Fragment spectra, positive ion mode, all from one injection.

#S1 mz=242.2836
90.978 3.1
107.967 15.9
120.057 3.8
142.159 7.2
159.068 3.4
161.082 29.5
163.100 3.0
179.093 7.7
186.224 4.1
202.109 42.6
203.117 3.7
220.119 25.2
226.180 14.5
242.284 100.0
Best ion formula, uncertain: C16H36N+. Some main peaks are unassigned, so the spectrum may be mixed. Eluted at 447 s.

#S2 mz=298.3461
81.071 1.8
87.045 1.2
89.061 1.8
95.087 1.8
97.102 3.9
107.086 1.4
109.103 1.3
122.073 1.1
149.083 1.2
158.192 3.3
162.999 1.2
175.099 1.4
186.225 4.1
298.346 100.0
Best ion formula, uncertain: C20H44N+. Eluted at 449 s.

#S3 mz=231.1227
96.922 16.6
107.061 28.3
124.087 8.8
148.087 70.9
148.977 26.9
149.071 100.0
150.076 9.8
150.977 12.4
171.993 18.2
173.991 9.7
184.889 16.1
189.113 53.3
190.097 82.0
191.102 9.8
Ranked ion formulas (unconfirmed): C12H15N4O+ 0.76. The first would be C12H14N4O as [M+H]+. Under C12H15N4O+: assigned ions: 190.097 C10H12N3O+, 189.113 C10H13N4+, 149.071 C8H9N2O+, 148.087 C8H10N3+, 124.087 C6H10N3+, 107.061 C6H7N2+. Neutral losses: C2H2O to 189.113. Eluted at 465 s.

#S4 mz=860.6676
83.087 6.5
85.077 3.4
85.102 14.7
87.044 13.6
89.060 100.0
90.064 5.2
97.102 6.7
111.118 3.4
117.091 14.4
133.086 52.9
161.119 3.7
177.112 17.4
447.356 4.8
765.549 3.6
Tentatively CCCCCCCCCCCCCCCCCCOCCOCCOCCOCCOCCOCCOCCOCCOCCOCCOCCOCCOCCO or a related isomer (C44H90O14, [M+NH4]+). Eluted at 376 s.
Structure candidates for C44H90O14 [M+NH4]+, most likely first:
CCCCCCCCCCCCCCCCCCOCCOCCOCCOCCOCCOCCOCCOCCOCCOCCOCCOCCOCCO 59%
not listed 41%
Annotated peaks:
87.044 C4H7O2+
89.060 C4H9O2+
97.102 C7H13+
117.091 C6H13O2+
177.112 C8H17O4+

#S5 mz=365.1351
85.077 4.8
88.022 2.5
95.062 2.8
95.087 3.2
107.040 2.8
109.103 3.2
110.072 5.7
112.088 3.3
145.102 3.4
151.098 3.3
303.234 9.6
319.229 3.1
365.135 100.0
Best ion formula, uncertain: C20H22NaO5+. Another ion of the same compound would help confirm this. Eluted at 435 s.

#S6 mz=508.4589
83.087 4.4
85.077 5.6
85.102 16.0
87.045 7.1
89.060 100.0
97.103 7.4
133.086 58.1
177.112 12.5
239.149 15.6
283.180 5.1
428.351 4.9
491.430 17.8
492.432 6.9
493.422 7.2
Tentatively 2-[2-[2-[2-(2-octadecoxyethoxy)ethoxy]ethoxy]ethoxy]ethanol, CCCCCCCCCCCCCCCCCCOCCOCCOCCOCCOCCO or a related isomer (C28H58O6, [M+NH4]+). Eluted at 380 s.
Structure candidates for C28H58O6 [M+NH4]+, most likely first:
2-[2-[2-[2-(2-octadecoxyethoxy)ethoxy]ethoxy]ethoxy]ethanol, CCCCCCCCCCCCCCCCCCOCCOCCOCCOCCOCCO 58%
not listed 42%
Annotated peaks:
85.102 C6H13+
239.149 C10H23O6+
491.430 C28H59O6+ (NH3 lost)

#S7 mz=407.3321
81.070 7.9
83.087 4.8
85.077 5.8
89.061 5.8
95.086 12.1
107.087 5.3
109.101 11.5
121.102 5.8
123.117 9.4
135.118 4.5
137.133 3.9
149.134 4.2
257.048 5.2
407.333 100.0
Small ions: 123.117 C9H15+, 109.101 C8H13+, 95.086 C7H11+, 81.070 C6H9+. Eluted at 384 s.

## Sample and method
Source given for the study: drinking fountain
Instrument: Q Exactive
Preparation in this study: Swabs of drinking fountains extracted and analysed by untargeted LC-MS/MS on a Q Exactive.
Material: drinking fountain swab
Setting: public drinking fountain
Study: Wide MS Course Human Habitat Group 5
